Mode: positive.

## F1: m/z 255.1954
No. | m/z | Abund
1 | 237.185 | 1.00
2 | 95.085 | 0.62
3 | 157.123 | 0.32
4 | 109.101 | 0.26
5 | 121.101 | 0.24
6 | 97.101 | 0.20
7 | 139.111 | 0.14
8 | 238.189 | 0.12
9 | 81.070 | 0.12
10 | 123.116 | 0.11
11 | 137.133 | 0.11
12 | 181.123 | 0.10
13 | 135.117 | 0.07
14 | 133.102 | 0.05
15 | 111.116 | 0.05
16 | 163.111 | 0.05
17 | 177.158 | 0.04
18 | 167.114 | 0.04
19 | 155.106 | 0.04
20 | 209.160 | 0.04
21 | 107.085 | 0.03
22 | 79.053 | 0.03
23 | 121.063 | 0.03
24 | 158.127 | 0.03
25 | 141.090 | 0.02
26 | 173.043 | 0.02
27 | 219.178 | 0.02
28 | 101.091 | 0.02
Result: Precursor loses H2O to 237.185. Likely formula C15H26O3 ([M+H]+, ion C15H27O3+). Estimated probability 0.87. Elutes at 147 s.

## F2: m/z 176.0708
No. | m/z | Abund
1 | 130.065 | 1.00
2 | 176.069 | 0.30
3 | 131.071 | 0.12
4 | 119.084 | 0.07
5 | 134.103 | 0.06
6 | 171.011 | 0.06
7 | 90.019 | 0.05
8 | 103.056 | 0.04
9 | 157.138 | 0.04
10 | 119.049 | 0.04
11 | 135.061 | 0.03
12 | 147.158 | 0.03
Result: Precursor loses CH2O2 to 130.065. Small ions: 130.065 C9H8N+. Often a marker: 130.065 (indole methylene); isomers are possible. Formula candidates: C10H10NO2+ (37% of fragment height). If right, neutral C10H9NO2, [M+H]+. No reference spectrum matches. Elutes at 155 s.

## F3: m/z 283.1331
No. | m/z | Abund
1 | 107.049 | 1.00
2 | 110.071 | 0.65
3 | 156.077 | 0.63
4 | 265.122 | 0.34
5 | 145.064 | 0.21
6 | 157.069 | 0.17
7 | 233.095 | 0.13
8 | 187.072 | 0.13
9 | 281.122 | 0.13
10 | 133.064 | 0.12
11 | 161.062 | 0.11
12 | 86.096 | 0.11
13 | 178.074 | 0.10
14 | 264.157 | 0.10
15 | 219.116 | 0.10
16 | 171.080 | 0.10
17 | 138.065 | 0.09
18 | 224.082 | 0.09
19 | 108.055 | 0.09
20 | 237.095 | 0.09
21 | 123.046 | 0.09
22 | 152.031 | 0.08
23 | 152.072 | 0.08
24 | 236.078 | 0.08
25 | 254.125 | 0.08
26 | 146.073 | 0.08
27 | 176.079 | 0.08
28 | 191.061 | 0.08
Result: Precursor loses H2O to 265.122. Small ions: 110.071 C5H8N3+, 86.096 C5H12N+. Often a marker: 110.071 (histidine immonium); isomers are possible. No formula scored well. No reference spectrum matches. Elutes at 156 s.

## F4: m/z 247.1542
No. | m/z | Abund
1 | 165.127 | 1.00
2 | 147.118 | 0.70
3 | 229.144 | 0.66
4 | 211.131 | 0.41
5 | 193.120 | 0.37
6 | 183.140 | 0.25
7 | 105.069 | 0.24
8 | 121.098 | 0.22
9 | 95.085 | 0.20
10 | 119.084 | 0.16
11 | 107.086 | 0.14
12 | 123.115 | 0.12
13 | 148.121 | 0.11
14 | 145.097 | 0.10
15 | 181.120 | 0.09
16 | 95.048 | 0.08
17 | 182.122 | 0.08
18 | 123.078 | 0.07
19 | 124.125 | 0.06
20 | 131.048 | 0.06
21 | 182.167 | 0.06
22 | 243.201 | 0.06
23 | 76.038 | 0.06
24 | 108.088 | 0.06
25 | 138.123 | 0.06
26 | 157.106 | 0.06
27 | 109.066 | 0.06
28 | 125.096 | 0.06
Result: Precursor loses H2O to 229.144. [M+H]+ of C12H22O5; a weak lead is 5-hydroxydodecanedioic acid, O=C(O)CCCCCCC(O)CCCC(=O)O or something close to it. This scan alone may not settle the call. Estimated probability 0.51. Elutes at 156 s.
Structure candidates for C12H22O5 [M+H]+, most likely first: 3-hydroxydodecanedioic acid, O=C(O)CCCCCCCCC(O)CC(=O)O (0.09) | 5-hydroxydodecanedioic acid, O=C(O)CCCCCCC(O)CCCC(=O)O (0.04) | 2-hydroxydodecanedioic acid, O=C(O)CCCCCCCCCC(O)C(=O)O (0.04) | not listed (0.83)

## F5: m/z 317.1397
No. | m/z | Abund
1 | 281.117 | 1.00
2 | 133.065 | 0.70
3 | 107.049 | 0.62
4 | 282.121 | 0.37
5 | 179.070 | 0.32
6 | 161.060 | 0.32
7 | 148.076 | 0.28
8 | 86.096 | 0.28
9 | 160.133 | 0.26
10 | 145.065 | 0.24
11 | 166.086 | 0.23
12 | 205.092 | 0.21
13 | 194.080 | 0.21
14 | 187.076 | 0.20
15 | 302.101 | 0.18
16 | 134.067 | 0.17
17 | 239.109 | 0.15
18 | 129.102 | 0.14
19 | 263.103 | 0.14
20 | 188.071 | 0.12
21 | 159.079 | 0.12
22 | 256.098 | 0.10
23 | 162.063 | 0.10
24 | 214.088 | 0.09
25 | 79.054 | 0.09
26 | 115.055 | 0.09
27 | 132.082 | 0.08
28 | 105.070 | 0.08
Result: Small ions: 160.133 C8H18NO2+, 107.049 C7H7O+, 79.054 C6H7+. No formula scored well. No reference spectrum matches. Elutes at 157 s.

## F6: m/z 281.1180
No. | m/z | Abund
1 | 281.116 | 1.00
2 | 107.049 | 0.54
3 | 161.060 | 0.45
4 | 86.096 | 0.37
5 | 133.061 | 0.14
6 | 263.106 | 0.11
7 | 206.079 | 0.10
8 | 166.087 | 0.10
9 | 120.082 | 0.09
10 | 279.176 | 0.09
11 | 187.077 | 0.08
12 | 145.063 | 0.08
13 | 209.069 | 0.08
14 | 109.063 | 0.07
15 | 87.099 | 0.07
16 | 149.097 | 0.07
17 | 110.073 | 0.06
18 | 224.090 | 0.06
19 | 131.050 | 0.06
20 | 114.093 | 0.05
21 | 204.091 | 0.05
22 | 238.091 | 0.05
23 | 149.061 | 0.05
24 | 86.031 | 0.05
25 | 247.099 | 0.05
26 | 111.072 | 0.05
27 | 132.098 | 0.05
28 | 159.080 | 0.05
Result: Precursor loses H2O to 263.106. Small ions: 107.049 C7H7O+. No formula scored well. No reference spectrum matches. Elutes at 157 s.

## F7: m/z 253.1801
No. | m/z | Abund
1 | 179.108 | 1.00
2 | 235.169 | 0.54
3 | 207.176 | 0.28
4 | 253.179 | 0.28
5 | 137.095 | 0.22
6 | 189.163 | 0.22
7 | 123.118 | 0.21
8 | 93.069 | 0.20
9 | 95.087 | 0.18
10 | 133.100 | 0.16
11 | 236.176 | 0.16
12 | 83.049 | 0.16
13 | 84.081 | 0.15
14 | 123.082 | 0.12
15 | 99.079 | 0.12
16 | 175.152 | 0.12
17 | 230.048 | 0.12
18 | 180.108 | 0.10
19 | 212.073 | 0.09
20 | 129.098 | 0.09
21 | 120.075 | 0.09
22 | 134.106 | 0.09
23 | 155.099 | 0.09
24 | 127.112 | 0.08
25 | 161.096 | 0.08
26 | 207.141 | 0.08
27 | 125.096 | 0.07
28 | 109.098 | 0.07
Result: Precursor loses H2O to 235.169, CH2O2 + H2O to 189.163. Small ions: 127.112 C8H15O+, 93.069 C7H9+, 83.049 C5H7O+. No formula scored well. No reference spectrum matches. Elutes at 161 s.

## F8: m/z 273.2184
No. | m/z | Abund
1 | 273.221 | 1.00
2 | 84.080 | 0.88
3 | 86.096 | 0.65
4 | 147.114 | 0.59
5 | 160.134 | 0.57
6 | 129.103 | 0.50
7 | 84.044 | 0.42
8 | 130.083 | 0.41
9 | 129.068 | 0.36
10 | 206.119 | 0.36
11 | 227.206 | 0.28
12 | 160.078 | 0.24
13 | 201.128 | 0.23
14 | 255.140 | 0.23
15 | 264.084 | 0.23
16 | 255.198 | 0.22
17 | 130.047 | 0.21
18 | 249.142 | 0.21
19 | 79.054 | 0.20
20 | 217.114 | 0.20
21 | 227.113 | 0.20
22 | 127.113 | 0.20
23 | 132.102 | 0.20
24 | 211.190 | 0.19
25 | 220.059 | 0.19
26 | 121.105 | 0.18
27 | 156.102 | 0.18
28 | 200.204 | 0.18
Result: Small ions: 86.096 C5H12N+, 84.044 C4H6NO+, 79.054 C6H7+. Often a marker: 86.096 (leucine or isoleucine immonium), 84.044 (glutamate or glutamine fragment); isomers are possible. No formula scored well. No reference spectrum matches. Elutes at 162 s.

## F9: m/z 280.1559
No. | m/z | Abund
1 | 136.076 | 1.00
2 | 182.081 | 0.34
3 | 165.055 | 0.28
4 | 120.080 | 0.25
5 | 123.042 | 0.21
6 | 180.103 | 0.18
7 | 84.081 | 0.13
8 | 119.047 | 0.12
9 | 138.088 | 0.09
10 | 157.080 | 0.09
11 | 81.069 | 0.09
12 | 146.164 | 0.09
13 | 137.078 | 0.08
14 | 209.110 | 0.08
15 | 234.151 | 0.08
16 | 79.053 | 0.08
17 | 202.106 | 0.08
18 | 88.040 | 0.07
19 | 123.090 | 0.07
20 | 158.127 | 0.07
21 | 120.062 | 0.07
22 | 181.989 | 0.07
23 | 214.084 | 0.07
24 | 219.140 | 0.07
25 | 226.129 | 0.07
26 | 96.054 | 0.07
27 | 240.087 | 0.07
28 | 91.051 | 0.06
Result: Best ion formula, uncertain: C15H22NO4+. Class: Carboxylic acids and derivatives. Estimated probability 0.85. Elutes at 163 s.

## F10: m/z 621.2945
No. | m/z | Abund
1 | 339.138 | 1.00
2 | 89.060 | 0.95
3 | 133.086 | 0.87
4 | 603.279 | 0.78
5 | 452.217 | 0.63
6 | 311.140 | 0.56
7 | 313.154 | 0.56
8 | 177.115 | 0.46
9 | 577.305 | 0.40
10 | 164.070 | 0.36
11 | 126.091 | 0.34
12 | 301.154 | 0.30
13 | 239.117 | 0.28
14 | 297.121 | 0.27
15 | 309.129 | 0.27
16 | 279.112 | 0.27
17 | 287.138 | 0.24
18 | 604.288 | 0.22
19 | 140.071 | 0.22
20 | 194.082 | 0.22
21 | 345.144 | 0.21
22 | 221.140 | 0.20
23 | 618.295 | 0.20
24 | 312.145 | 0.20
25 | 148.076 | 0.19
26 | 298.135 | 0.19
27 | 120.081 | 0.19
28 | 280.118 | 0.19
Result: Precursor loses CO2 to 577.305. Small ions: 133.086 C6H13O3+, 126.091 C7H12NO+, 89.060 C4H9O2+. Often a marker: 133.086 (polyethylene glycol unit), 89.060 (polyethylene glycol unit); isomers are possible. No formula scored well. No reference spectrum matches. Elutes at 163 s.

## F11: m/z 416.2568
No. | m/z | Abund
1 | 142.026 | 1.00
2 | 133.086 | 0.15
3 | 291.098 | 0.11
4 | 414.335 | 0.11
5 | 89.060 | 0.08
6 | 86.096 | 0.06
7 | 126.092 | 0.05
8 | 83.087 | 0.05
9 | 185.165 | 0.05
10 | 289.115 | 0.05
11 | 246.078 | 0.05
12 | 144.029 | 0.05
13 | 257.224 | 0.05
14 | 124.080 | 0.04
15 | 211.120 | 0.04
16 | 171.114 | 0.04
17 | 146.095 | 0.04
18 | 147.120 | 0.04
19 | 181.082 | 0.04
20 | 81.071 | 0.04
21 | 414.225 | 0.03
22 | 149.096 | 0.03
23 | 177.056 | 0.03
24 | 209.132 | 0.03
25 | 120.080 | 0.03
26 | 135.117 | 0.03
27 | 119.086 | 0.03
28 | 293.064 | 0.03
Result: Small ions: 89.060 C4H9O2+, 86.096 C5H12N+. No formula scored well. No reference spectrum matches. Elutes at 164 s.

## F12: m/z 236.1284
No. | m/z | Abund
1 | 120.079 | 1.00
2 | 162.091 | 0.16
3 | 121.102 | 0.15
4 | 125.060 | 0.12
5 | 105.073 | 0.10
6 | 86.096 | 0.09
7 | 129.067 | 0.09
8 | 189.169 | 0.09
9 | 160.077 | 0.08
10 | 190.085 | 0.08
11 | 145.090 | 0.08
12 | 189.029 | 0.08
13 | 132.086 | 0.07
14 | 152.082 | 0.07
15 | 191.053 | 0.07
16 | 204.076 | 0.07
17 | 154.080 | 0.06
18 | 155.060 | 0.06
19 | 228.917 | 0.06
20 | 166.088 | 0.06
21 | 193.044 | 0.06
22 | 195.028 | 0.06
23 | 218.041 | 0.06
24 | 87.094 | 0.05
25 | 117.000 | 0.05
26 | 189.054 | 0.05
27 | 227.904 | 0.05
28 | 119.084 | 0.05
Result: Likely formula C13H17NO3 ([M+H]+, ion C13H18NO3+). Elutes at 164 s.

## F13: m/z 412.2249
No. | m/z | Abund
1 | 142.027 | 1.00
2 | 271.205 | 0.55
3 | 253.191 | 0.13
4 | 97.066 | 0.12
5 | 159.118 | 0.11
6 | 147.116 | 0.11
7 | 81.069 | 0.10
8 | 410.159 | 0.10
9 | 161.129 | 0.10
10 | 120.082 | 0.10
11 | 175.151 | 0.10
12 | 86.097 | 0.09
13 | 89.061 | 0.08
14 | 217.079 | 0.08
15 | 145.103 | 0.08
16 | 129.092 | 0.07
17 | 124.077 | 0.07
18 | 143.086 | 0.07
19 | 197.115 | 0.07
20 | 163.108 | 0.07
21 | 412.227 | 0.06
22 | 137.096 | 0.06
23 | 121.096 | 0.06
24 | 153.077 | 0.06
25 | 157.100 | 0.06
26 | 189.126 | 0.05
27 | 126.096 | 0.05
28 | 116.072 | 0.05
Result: Precursor loses C2H8NO4P to 271.205. [M+H]+ of C21H34NO5P; a weak lead is CC12CCC3C(CC=C4CC(OP(=O)(O)OCCN)CCC43C)C1CCC2=O or something close to it. Estimated probability 0.64. Elutes at 165 s.
Structure candidates for C21H34NO5P [M+H]+, most likely first: CC12CCC3C(CC=C4CC(OP(=O)(O)OCCN)CCC43C)C1CCC2=O (0.23) | not listed (0.77)

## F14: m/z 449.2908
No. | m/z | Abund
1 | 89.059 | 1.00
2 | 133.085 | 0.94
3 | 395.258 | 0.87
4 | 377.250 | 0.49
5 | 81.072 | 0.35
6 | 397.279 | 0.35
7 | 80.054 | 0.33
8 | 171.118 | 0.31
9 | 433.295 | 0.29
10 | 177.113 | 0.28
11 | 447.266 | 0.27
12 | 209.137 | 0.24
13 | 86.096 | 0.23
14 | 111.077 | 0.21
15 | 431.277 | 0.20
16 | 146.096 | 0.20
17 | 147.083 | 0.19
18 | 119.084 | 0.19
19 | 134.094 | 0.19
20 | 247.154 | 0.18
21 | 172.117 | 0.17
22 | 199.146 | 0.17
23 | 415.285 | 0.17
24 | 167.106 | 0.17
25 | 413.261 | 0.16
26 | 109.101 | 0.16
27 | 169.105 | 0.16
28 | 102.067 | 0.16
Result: Precursor loses 3 H2O to 395.258. Small ions: 146.096 C10H12N+, 109.101 C8H13+, 86.096 C5H12N+. Often a marker: 86.096 (leucine or isoleucine immonium); isomers are possible. No formula scored well. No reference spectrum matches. Elutes at 165 s.

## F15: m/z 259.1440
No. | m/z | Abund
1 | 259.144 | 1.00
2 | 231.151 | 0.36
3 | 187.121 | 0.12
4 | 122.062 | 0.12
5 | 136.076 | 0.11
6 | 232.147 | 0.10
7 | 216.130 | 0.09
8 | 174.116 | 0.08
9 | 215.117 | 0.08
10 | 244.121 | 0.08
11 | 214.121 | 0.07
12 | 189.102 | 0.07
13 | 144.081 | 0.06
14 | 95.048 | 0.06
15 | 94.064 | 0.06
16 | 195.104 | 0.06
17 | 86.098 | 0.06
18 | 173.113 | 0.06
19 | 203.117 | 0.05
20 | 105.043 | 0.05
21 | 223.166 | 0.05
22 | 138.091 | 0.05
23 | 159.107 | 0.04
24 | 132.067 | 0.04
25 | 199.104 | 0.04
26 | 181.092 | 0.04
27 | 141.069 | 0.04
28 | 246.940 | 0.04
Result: Precursor loses CH3NO to 214.121. Best ion formula, uncertain: C15H19N2O2+. This scan alone may not settle the call. Elutes at 167 s.

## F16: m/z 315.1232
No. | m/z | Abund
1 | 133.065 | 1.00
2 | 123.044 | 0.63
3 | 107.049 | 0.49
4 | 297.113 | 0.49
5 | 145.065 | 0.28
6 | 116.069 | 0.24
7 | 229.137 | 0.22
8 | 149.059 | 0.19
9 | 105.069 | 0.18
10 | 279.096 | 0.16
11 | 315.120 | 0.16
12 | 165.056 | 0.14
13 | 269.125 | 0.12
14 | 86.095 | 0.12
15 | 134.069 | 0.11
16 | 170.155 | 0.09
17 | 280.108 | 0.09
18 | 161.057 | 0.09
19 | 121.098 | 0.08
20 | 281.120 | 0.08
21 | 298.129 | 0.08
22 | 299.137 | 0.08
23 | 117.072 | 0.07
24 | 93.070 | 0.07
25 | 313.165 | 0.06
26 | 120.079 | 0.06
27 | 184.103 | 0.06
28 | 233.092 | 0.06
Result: Small ions: 123.044 C7H7O2+, 105.069 C8H9+, 93.070 C7H9+. No formula scored well. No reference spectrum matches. Elutes at 167 s.

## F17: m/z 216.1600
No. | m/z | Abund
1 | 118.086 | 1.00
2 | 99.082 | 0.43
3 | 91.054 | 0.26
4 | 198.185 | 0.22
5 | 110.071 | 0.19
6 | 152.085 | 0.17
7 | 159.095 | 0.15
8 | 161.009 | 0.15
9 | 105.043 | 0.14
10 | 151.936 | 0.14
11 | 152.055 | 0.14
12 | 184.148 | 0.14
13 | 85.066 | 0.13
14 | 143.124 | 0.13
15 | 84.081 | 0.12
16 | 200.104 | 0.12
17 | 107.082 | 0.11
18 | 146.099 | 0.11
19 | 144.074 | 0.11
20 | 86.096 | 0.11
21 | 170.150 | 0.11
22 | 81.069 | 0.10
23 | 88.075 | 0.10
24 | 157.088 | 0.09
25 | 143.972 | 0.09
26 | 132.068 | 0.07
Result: Likely formula C11H21NO3 ([M+H]+, ion C11H22NO3+). Elutes at 167 s.

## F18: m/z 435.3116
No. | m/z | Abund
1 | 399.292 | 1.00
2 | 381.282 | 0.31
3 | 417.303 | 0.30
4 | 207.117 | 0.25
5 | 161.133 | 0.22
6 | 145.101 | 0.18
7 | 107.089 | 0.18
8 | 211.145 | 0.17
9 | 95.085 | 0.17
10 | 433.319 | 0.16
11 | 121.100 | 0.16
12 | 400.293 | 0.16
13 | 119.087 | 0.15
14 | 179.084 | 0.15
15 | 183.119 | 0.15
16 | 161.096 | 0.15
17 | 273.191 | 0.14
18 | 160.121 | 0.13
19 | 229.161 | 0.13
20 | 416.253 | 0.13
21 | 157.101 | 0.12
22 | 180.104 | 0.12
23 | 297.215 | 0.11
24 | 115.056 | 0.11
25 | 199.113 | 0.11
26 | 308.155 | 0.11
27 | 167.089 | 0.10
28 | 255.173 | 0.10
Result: Best ion formula, uncertain: C26H43O5+. Elutes at 172 s.

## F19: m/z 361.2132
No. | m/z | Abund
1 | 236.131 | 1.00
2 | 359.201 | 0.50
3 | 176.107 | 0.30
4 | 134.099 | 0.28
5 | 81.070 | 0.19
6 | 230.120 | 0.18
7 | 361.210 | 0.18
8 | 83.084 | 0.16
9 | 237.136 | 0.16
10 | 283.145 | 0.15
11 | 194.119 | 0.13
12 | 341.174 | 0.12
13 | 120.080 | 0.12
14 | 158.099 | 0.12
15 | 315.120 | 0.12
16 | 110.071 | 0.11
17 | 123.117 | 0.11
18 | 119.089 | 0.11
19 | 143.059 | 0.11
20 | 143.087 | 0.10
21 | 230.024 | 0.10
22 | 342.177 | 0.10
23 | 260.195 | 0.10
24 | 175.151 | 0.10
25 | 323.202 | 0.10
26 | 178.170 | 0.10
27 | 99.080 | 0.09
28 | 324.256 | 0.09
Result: Small ions: 120.080 C8H10N+, 110.071 C5H8N3+, 81.070 C6H9+. No formula scored well. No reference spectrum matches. Elutes at 173 s.

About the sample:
Organism: Homo sapiens
Acquired on: maXis
Study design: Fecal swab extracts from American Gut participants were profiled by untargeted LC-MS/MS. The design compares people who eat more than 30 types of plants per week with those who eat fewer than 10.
Sample metadata: extract: 90% ethanol-water; material: feces (swab extract)
Project: AMG Veg 500 09222016
Repository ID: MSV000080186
